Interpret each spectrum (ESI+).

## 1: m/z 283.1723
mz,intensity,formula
283.1722,100,C16H27O2S+ (precursor)
93.0700,90,C7H9+ (C9H18O2S lost)
163.1482,70,C12H19+ (C4H8O2S lost)
79.0544,59,C6H7+
81.0701,54,C6H9+
107.0856,52,C8H11+ (C8H16O2S lost)
121.1012,44,C9H13+ (C7H14O2S lost)
95.0856,35,C7H11+ (C9H16O2S lost)
67.0546,33,C5H7+
69.0702,28,C5H9+
109.1013,16,C8H13+ (C8H14O2S lost)
55.0548,16,C4H7+
121.0649,15,C8H9O+ (C8H18OS lost)
91.0543,14,C7H7+ (C9H20O2S lost)
105.0699,14,C8H9+ (C8H18O2S lost)
135.0804,14,C9H11O+ (C7H16OS lost)
83.0858,14,C6H11+
119.0855,13,C9H11+ (C7H16O2S lost)
83.0492,13,C5H7O+
157.1046,13,C9H17S+ (C7H10O2 lost)
123.1168,12,C9H15+ (C7H12O2S lost)
161.1325,12,C12H17+ (C4H10O2S lost)
What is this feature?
Ion formula probably C16H27O2S+. Another ion of the same compound would help confirm this. Confidence 0.90. RT 4.9 min.

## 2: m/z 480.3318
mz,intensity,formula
480.3322,100,C27H46NO6+ (precursor)
316.2633,73,C21H34NO+ (C6H12O5 lost)
335.1900,12,
317.1797,9,
317.2666,6,
334.2741,5,C21H36NO2+ (C6H10O4 lost)
462.3202,4,C27H44NO5+ (H2O lost)
288.2693,4,C20H34N+ (C7H12O6 lost)
Identity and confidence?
Ion formula probably C27H46NO6+. A better scan would help confirm this. Confidence 0.90. RT 4.8 min.

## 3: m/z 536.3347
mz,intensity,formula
184.0733,100,C5H15NO4P+
104.1070,82,C5H14NO+
86.0965,19,C5H12N+
518.3249,15,C26H49NO7P+ (H2O lost)
124.9999,6,C2H6O4P+
60.0813,5,C3H10N+
What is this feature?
A weak lead: LPC 18:2;O, C26H50NO8P, [M+H]+. Confidence 0.95. RT 5.0 min.

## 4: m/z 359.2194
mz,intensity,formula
341.2090,100,C20H30NaO3+ (H2O lost)
359.2197,74,C20H32NaO4+ (precursor)
342.2112,13,
341.1707,5,
272.8671,4,
Which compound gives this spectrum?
Ion formula C20H32NaO4+; adduct and structure open. A better scan would help confirm this. Confidence 0.91. RT 5.0 min.

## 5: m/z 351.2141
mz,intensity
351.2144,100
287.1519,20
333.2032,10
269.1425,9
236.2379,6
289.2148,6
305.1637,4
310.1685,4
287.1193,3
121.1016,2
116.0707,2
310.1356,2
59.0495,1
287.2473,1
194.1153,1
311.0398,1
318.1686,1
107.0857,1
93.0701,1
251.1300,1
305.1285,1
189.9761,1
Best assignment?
Ion formula C18H32NaO5+; adduct and structure open. A better scan would help confirm this. RT 5.0 min.

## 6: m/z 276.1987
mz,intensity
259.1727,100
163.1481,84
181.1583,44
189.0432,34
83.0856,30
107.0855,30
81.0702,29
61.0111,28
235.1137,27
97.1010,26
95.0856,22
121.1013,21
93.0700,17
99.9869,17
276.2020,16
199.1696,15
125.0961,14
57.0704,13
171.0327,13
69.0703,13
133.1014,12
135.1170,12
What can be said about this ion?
Candidate ion formulas, none certain: C14H30NO2S+ (score 0.81, explains 82%). The first would be C14H29NO2S as [M+H]+. Assuming C14H30NO2S+: fragments: 259.1727 C14H27O2S+, 199.1696 C12H23O2+, 181.1583 C12H21O+, 163.1481 C12H19+, 135.1170 C10H15+, 133.1014 C10H13+, 125.0961 C8H13O+, 121.1013 C9H13+, 107.0855 C8H11+, 97.1010 C7H13+, 95.0856 C7H11+, 93.0700 C7H9+, 83.0856 C6H11+, 81.0702 C6H9+, 69.0703 C5H9+, 61.0111 C2H5S+, 57.0704 C4H9+. Mass differences fit NH3 to 259.1727. RT 4.8 min.

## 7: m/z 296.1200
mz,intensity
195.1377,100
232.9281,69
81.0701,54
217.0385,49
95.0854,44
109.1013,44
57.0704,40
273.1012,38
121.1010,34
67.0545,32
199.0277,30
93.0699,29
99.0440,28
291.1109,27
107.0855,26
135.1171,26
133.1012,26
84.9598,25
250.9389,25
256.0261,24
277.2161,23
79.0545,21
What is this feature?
Ion formula probably C18H19NOP+. Another ion of the same compound would help confirm this. RT 4.8 min.

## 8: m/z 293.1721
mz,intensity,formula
293.1732,100,C15H26NaO4+ (precursor)
251.1460,32,
275.2002,24,
109.0648,13,C7H9O+ (C8H17NaO3 lost)
81.0701,12,C6H9+
95.0854,10,C7H11+ (C8H15NaO4 lost)
252.1482,10,
95.0488,8,C6H7O+ (C9H19NaO3 lost)
91.0542,8,C7H7+
107.0854,8,C8H11+ (C7H15NaO4 lost)
121.1010,7,C9H13+ (C6H13NaO4 lost)
119.0857,7,C9H11+ (C6H15NaO4 lost)
123.0803,7,C8H11O+ (C7H15NaO3 lost)
109.1015,7,C8H13+ (C7H13NaO4 lost)
133.1013,7,C10H13+ (C5H13NaO4 lost)
147.1174,6,C11H15+ (C4H11NaO4 lost)
93.0700,6,C7H9+
161.0968,5,C11H13O+ (C4H13NaO3 lost)
260.2019,5,
85.0650,5,C5H9O+
67.0547,5,C5H7+
145.1015,5,C11H13+ (C4H13NaO4 lost)
Best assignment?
C15H26NaO4+; most likely C15H26O4 as [M+Na]+. No structure assigned. Confidence 0.71. RT 4.8 min.

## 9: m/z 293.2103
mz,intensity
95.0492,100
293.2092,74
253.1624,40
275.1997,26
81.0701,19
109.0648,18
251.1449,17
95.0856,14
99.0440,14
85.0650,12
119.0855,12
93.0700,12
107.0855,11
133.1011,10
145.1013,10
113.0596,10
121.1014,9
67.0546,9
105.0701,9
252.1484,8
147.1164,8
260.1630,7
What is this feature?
Mass differences fit H2O to 275.1997. Fragments with one fitting formula: 147.1164 C11H15+, 145.1013 C11H13+, 133.1011 C10H13+, 121.1014 C9H13+, 119.0855 C9H11+, 113.0596 C6H9O2+, 109.0648 C7H9O+, 107.0855 C8H11+, 105.0701 C8H9+, 99.0440 C5H7O2+, 95.0856 C7H11+, 95.0492 C6H7O+, 93.0700 C7H9+, 85.0650 C5H9O+, 81.0701 C6H9+, 67.0546 C5H7+. RT 5.1 min.

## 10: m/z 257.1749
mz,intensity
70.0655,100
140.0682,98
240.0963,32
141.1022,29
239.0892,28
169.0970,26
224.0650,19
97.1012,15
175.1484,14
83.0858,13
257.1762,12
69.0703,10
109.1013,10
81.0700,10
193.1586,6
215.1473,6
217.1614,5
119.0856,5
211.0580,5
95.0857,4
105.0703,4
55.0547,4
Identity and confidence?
Fragments with one fitting formula: 109.1013 C8H13+, 97.1012 C7H13+, 83.0858 C6H11+, 81.0700 C6H9+, 70.0655 C4H8N+, 69.0703 C5H9+. Commonly read as 70.0655 (proline immonium), though other structures fit. RT 4.9 min.

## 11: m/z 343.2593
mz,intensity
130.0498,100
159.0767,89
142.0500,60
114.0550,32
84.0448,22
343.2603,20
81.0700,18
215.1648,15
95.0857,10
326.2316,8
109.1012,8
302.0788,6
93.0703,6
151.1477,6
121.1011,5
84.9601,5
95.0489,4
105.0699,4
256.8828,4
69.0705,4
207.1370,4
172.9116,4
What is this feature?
Fragments with one fitting formula: 159.0767 C6H11N2O3+, 151.1477 C11H19+, 142.0500 C6H8NO3+, 130.0498 C5H8NO3+, 121.1011 C9H13+, 114.0550 C5H8NO2+, 109.1012 C8H13+, 95.0857 C7H11+, 93.0703 C7H9+, 84.0448 C4H6NO+, 81.0700 C6H9+. Commonly read as 84.0448 (glutamate or glutamine fragment), though other structures fit. RT 4.8 min.

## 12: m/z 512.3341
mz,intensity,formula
184.0733,100,C5H15NO4P+
104.1070,88,C5H14NO+
86.0965,18,C5H12N+
512.3345,17,C24H51NO8P+ (precursor)
494.3240,7,C24H49NO7P+ (H2O lost)
125.0000,6,C2H6O4P+
60.0813,5,C3H10N+
Annotation?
A weak lead: LPC 16:0;O, C24H50NO8P, [M+H]+. Confidence 0.99. RT 4.8 min.

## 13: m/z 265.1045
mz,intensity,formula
265.1044,100,C12H18NaO5+ (precursor)
95.0856,18,C7H11+ (C5H7NaO5 lost)
81.0700,17,C6H9+ (C6H9NaO5 lost)
69.0449,15,
125.0596,15,C7H9O2+ (C5H9NaO3 lost)
248.0691,13,
93.0699,12,C7H9+ (C5H9NaO5 lost)
247.1689,10,
67.0546,10,C5H7+ (C7H11NaO5 lost)
109.1010,10,C8H13+ (C4H5NaO5 lost)
97.0648,9,C6H9O+ (C6H9NaO4 lost)
133.1010,9,C10H13+ (C2H5NaO5 lost)
135.1167,8,C10H15+ (C2H3NaO5 lost)
107.0853,8,C8H11+ (C4H7NaO5 lost)
123.1173,7,C9H15+ (C3H3NaO5 lost)
224.0773,7,
149.0965,5,C10H13O+ (C2H5NaO4 lost)
191.1068,5,C12H15O2+ (H3NaO3 lost)
223.1153,4,
232.1334,4,
69.0703,4,C5H9+ (C7H9NaO5 lost)
123.0805,4,C8H11O+ (C4H7NaO4 lost)
Which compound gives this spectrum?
Ion formula probably C12H18NaO5+. Confidence 0.53. RT 4.8 min.

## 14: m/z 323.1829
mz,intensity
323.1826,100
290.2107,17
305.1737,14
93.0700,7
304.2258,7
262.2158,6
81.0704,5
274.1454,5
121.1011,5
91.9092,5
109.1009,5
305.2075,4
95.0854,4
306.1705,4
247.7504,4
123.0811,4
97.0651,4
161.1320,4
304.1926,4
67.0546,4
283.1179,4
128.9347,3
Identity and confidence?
Ion formula probably C16H28NaO5+. RT 4.8 min.

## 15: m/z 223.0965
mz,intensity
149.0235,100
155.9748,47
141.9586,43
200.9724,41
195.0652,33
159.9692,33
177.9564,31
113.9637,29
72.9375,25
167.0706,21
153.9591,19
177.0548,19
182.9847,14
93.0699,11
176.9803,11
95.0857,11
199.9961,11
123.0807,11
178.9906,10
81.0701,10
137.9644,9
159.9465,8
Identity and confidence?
[M+H]+ of C12H14O4; best candidate, uncertain: Diethyl phthalate, CCOC(=O)c1ccccc1C(=O)OCC. Much of the strong signal is not assigned to this ion. RT 5.0 min.

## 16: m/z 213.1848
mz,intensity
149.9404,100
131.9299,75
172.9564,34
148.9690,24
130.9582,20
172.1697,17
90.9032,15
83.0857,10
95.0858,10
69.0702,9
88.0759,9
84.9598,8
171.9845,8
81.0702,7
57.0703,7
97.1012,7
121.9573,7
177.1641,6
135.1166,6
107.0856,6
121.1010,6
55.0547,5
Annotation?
Ion formula probably C13H25O2+. The call may need more than this one scan. Much of the strong signal is not assigned to this ion. RT 5.0 min.

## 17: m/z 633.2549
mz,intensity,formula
299.1385,100,C17H19N2O3+
633.2552,13,C33H37N4O9+ (precursor)
255.1129,12,C15H15N2O2+
300.1423,10,
429.1671,8,C22H25N2O7+
205.0973,8,C11H13N2O2+
427.1498,7,C22H23N2O7+
327.1337,6,C18H19N2O4+
271.1430,6,
301.1167,5,
286.1315,5,
190.0863,5,C11H12NO2+
271.1095,4,
What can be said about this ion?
Ion formula probably C33H37N4O9+. Confidence 0.66. RT 5.0 min.

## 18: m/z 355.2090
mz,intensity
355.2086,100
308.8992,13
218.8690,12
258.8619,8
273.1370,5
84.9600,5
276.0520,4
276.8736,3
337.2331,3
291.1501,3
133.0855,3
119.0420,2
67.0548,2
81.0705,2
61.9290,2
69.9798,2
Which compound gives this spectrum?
Ion formula probably C15H27N6O4+. Another ion of the same compound would help confirm this. RT 4.8 min.

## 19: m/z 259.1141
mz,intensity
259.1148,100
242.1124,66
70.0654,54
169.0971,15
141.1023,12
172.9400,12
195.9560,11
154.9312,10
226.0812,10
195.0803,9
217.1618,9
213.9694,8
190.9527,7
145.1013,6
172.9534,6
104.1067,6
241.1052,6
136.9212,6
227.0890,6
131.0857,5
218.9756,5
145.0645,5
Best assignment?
Fragments with one fitting formula: 145.1013 C11H13+, 131.0857 C10H11+. RT 5.0 min.

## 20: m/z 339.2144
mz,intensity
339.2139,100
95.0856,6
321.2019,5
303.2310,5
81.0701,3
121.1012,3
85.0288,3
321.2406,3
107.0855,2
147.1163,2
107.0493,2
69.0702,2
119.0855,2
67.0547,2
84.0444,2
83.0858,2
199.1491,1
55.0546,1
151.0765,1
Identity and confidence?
Fragments with one fitting formula: 147.1163 C11H15+, 121.1012 C9H13+, 119.0855 C9H11+, 107.0855 C8H11+, 107.0493 C7H7O+, 95.0856 C7H11+, 85.0288 C4H5O2+, 84.0444 C4H6NO+, 83.0858 C6H11+, 81.0701 C6H9+, 69.0702 C5H9+, 67.0547 C5H7+, 55.0546 C4H7+. Commonly read as 84.0444 (glutamate or glutamine fragment), though other structures fit. RT 4.9 min.

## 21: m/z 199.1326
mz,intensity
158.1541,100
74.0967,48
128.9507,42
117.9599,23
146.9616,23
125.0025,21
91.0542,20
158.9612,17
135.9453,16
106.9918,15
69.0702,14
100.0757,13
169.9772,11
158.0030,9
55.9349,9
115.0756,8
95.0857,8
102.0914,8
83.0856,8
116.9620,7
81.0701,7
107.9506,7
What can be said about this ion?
Ion formula probably C11H19O3+. The call may need more than this one scan. Much of the strong signal is not assigned to this ion. RT 4.8 min.

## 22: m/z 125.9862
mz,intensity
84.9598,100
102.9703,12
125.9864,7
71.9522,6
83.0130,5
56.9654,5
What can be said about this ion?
Likely calcium adduct ion: CaC3H4NO2+. Confidence 0.65. RT 4.8 min.

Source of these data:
Source: Mus musculus
Mass spectrometer: Q Exactive
Study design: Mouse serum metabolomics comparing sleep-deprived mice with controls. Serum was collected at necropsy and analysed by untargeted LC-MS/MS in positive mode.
Run details: method: C18 reverse phase, positive mode, Q Exactive; material: serum; treatment: sleep deprivation; extract: methanol-water (4:1); strain: C57BL/6N
Project: ONR Primary - plasma
